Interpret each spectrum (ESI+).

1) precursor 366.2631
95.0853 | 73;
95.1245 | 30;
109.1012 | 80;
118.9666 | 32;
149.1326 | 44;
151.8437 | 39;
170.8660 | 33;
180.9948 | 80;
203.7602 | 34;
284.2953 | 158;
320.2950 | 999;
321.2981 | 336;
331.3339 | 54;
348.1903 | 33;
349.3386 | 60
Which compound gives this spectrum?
Tentative composition C21H36NO4+. This scan alone may not settle the call. RT = 33.4 min

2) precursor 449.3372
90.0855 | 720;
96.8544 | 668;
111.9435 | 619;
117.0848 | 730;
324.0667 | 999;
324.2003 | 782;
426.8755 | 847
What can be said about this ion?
Tentative composition C26H45N2O4+. This scan alone may not settle the call. RT = 33.5 min

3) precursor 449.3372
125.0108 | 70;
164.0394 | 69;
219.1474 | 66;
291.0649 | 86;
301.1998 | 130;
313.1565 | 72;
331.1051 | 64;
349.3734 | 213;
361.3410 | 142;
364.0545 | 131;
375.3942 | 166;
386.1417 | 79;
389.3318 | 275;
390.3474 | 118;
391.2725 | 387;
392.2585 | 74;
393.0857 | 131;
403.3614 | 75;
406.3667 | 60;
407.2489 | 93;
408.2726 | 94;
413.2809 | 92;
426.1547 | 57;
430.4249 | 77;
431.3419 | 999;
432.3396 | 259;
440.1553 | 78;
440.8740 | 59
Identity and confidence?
Tentative composition C26H45N2O4+. This scan alone may not settle the call. Much of the strong signal is not assigned to this ion. RT = 33.5 min

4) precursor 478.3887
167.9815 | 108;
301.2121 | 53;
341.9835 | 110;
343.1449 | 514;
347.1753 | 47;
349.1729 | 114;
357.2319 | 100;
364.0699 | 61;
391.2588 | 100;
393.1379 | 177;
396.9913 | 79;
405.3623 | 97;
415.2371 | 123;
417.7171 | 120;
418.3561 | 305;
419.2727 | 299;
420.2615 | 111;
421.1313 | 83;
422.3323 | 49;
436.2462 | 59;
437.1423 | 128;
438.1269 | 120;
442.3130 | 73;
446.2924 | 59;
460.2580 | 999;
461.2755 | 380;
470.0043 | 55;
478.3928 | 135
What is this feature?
Tentative composition C29H52NO4+. This scan alone may not settle the call. Much of the strong signal is not assigned to this ion. RT = 33.5 min

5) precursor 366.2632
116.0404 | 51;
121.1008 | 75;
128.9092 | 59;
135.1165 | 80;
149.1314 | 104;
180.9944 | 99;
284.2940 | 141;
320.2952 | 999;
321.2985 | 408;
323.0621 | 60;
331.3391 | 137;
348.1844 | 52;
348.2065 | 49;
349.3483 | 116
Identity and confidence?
Tentative composition C21H36NO4+. This scan alone may not settle the call. RT = 33.6 min

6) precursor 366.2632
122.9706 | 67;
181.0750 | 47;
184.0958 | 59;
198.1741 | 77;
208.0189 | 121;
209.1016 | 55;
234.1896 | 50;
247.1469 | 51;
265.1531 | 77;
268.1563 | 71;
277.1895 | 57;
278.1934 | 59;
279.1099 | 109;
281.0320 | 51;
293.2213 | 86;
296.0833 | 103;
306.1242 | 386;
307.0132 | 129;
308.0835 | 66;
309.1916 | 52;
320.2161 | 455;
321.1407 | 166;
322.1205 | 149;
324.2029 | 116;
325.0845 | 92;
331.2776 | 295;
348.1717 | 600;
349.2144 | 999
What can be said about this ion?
Tentative composition C21H36NO4+. This scan alone may not settle the call. Much of the strong signal is not assigned to this ion. RT = 33.6 min

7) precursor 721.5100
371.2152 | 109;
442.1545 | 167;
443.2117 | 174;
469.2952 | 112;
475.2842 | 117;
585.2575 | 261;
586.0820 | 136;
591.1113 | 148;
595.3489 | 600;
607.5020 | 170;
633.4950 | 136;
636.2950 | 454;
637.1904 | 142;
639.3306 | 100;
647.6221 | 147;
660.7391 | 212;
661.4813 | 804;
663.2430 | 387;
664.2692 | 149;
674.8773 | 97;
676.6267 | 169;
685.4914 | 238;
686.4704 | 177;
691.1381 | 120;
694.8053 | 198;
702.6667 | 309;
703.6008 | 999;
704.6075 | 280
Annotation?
Precursor loses H2O + NH3 to 686.4704, 2 H2O to 685.4914. Formula: undetermined. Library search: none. RT = 33.6 min

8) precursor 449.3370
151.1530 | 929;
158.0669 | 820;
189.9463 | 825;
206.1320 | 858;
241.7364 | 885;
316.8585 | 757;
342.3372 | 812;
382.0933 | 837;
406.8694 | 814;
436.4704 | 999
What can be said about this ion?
Tentative composition C26H45N2O4+. This scan alone may not settle the call. RT = 33.6 min

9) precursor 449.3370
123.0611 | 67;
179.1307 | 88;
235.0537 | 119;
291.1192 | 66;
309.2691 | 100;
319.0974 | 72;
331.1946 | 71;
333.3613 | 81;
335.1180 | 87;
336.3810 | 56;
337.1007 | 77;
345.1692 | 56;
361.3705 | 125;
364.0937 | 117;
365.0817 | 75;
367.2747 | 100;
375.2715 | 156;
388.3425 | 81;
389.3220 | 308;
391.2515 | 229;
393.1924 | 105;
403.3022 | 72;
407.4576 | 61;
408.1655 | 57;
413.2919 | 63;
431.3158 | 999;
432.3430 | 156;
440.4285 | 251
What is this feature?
Tentative composition C26H45N2O4+. This scan alone may not settle the call. Much of the strong signal is not assigned to this ion. RT = 33.7 min

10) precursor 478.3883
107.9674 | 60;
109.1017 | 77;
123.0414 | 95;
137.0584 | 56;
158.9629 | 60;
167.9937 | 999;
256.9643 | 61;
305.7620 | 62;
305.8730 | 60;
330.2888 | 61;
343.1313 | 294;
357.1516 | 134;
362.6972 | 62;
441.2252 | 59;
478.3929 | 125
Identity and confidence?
Tentative composition C29H52NO4+. This scan alone may not settle the call. RT = 33.7 min

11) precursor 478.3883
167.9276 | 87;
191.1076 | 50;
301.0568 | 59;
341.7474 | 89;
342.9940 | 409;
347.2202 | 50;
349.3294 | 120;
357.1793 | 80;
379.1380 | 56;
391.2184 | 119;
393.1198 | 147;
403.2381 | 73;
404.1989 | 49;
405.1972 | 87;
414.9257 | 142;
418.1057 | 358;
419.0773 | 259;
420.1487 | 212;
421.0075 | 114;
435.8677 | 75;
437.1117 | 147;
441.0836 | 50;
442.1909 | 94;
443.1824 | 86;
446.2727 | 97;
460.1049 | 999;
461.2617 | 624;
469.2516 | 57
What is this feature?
Tentative composition C29H52NO4+. Much of the strong signal is not assigned to this ion. RT = 33.7 min

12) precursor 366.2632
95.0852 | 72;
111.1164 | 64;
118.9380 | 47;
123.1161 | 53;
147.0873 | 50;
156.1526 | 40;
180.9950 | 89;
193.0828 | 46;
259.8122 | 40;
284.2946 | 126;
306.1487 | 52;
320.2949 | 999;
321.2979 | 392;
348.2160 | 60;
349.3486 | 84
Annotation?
Tentative composition C21H36NO4+. This scan alone may not settle the call. RT = 33.8 min

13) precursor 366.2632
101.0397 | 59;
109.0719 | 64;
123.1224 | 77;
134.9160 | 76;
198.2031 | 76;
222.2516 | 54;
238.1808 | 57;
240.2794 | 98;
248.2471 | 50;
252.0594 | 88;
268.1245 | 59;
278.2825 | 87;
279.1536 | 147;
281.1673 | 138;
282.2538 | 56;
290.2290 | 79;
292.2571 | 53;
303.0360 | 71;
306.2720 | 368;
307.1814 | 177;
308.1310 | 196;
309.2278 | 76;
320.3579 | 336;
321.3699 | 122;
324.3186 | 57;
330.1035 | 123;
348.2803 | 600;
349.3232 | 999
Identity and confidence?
Tentative composition C21H36NO4+. This scan alone may not settle the call. Much of the strong signal is not assigned to this ion. RT = 33.8 min

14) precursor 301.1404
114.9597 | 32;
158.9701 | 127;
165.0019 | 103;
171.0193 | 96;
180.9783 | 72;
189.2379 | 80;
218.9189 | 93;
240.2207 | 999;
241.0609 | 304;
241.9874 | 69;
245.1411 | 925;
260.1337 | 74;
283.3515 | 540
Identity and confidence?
Tentative composition C16H22NaO4+. This scan alone may not settle the call. Much of the strong signal is not assigned to this ion. RT = 33.8 min

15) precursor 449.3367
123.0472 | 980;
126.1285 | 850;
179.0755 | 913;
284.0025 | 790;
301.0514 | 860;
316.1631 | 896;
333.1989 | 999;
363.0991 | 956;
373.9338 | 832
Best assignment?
Tentative composition C26H45N2O4+. This scan alone may not settle the call. RT = 33.8 min

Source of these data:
Instrument: LTQ Velos ETD
Sample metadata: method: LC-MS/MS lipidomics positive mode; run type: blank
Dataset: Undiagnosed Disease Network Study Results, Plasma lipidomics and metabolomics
